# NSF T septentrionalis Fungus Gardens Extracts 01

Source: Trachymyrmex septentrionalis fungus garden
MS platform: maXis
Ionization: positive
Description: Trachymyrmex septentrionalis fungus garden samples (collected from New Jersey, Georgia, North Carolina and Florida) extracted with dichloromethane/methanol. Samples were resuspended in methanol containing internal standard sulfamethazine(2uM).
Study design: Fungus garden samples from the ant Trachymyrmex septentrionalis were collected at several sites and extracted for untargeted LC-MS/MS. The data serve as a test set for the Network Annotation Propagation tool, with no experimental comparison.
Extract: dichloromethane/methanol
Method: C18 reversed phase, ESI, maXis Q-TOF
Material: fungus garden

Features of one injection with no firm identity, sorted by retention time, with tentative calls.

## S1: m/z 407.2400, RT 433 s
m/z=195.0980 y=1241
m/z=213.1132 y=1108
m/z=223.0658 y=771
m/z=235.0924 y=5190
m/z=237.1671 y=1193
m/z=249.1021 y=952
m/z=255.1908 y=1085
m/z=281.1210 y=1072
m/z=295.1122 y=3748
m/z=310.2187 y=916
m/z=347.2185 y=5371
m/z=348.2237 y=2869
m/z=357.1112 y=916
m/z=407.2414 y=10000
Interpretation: Best ion formula, uncertain: C21H36NaO6+. A better scan would help confirm this.

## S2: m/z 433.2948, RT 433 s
m/z=173.1315 y=10000 label=C13H17+
m/z=174.1403 y=4431 label=C13H18+•
m/z=185.1343 y=3416
m/z=195.1156 y=1165
m/z=199.1428 y=1030
m/z=241.1933 y=1450
m/z=327.2312 y=3672 label=C22H31O2+ (loss of C4H10O3)
m/z=335.1669 y=1030
m/z=337.2683 y=1368
m/z=339.6585 y=1559
m/z=357.1818 y=1030
m/z=393.1916 y=1559
m/z=411.1226 y=1165
m/z=416.4489 y=1328
Interpretation: Best ion formula, uncertain: C26H41O5+. Estimated probability 0.81.
Ranked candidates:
- CCC(C)(C)C(=O)OC1CC(C)C=C2C=CC(C)C(CCC3CC(O)C(C)C(=O)O3)C21 as [M+H]+, p=0.16
- CCC(C)(C)C(=O)OC1CC(C)C=C2C=CC(C)C(CCC(O)CC(O)CC(=O)OC)C21 as [M+H-H2O]+, p=0.14
- CCOC1CC(=O)OC(CCC2C(C)C=CC3=CC(C)CC(OC(=O)C(C)CC)C32)C1 as [M+H]+, p=0.04
- none of these, p=0.66

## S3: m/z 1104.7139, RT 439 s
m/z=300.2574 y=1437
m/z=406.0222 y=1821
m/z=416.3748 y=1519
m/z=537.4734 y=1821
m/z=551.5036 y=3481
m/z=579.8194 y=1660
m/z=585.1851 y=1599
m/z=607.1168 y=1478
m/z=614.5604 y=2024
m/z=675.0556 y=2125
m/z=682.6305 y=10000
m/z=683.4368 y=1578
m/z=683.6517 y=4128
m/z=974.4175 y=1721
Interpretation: Best ion formula, uncertain: C54H107NO19P+. A better scan would help confirm this.
